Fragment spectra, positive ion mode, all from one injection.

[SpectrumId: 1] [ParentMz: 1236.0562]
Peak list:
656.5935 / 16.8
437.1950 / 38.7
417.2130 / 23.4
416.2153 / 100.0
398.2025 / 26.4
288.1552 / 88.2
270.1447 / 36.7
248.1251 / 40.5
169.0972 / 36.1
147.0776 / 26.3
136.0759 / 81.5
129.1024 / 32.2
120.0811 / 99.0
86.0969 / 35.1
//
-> Fragments with one fitting formula: 169.0972 C8H13N2O2+, 136.0759 C8H10NO+, 129.1024 C6H13N2O+, 120.0811 C8H10N+, 86.0969 C5H12N+. No formula scored well. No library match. Observed at 380 s.

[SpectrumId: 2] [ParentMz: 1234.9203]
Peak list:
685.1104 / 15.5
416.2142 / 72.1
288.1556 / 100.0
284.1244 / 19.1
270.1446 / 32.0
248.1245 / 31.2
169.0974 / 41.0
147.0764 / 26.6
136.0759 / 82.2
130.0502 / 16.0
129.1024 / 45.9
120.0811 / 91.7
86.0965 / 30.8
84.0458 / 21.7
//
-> Fragments with one fitting formula: 169.0974 C8H13N2O2+, 147.0764 C5H11N2O3+, 136.0759 C8H10NO+, 130.0502 C5H8NO3+, 129.1024 C6H13N2O+, 120.0811 C8H10N+, 86.0965 C5H12N+. No formula scored well. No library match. Observed at 383 s.

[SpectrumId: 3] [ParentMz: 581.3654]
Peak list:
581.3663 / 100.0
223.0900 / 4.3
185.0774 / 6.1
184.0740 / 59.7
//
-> A weak lead: PC 20:1;O, C28H54NO9P, [M+H]+. The selected precursor is its M+1 isotope peak. Observed at 435 s.

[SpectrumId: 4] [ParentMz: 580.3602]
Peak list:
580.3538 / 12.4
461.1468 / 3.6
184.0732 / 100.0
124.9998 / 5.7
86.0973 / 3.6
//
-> Likely formula C28H54NO9P ([M+H]+, ion C28H55NO9P+). Observed at 436 s.
Annotated peaks: 184.0732 C5H15NO4P+; 124.9998 C2H6O4P+

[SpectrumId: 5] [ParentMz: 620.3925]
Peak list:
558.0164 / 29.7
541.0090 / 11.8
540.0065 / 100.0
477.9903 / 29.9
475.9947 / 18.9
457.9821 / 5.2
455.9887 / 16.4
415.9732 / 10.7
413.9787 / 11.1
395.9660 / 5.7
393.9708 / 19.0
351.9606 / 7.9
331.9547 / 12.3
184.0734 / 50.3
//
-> Best ion formula, uncertain: C31H59NO9P+. Much of the strong signal is not assigned to this ion. Observed at 453 s.

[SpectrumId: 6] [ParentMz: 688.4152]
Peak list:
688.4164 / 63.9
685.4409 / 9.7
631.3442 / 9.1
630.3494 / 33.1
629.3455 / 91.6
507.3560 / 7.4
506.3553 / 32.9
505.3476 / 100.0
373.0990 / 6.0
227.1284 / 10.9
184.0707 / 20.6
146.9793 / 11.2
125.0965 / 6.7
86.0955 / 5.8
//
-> Composition C33H64NNaO10P+; not identified further. Observed at 456 s.
Annotated peaks: 688.4164 C33H64NNaO10P+ precursor; 629.3455 C30H55NaO10P+ loss of C3H9N; 227.1284 C12H19O4+; 146.9793 C3HNO6+•; 125.0965 C8H13O+; 86.0955 C5H12N+

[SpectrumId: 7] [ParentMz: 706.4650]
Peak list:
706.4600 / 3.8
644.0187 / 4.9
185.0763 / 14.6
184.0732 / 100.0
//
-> Likely formula C36H68NO10P ([M+H]+, ion C36H69NO10P+). Observed at 488 s.
Annotated peaks: 706.4600 C36H69NO10P+ precursor; 184.0732 C5H15NO4P+

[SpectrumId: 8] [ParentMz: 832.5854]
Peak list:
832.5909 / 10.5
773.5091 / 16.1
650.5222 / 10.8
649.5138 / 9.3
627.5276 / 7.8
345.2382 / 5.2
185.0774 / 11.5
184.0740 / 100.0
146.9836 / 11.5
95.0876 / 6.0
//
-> Best ion formula, uncertain: C46H84NNaO8P+. Observed at 528 s.
Annotated peaks: 832.5909 C46H84NNaO8P+ precursor; 773.5091 C43H75NaO8P+ loss of C3H9N; 146.9836 C4H4O4P+

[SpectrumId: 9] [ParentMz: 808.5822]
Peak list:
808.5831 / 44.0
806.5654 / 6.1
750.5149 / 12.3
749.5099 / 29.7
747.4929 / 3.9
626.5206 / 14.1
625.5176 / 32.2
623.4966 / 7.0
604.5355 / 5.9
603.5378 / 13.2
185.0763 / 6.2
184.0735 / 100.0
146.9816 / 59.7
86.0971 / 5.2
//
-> Neutral losses: C3H9N to 749.5099. Fragments with one fitting formula: 86.0971 C5H12N+. No formula scored well. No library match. Observed at 537 s.

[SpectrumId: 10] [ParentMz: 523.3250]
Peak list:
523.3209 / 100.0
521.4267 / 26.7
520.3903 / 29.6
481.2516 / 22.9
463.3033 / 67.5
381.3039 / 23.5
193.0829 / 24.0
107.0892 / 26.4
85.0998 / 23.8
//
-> Best ion formula, uncertain: C27H48NaO8+. A better scan would help confirm this. Observed at 556 s.

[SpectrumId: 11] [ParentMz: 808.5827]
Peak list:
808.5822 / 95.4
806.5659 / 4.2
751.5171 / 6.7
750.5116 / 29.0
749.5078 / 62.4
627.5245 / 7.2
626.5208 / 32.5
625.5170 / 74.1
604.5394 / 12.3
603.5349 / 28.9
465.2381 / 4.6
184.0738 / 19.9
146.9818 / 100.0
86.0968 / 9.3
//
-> Likely formula C44H84NO8P ([M+Na]+, ion C44H84NNaO8P+). Likely class: Glycerophospholipids. Observed at 572 s.
Annotated peaks: 808.5822 C44H84NNaO8P+ precursor; 749.5078 C41H75NaO8P+ loss of C3H9N; 465.2381 C23H39NaO6P+; 146.9818 C2H5NaO4P+; 86.0968 C5H12N+

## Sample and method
Organism or sample type: Homo sapiens
Instrument: maXis
Preparation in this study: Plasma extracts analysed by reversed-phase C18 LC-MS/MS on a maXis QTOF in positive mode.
Material: blood plasma
Method: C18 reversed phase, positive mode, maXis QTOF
Title: ONR - Human-Plasma - QTOF
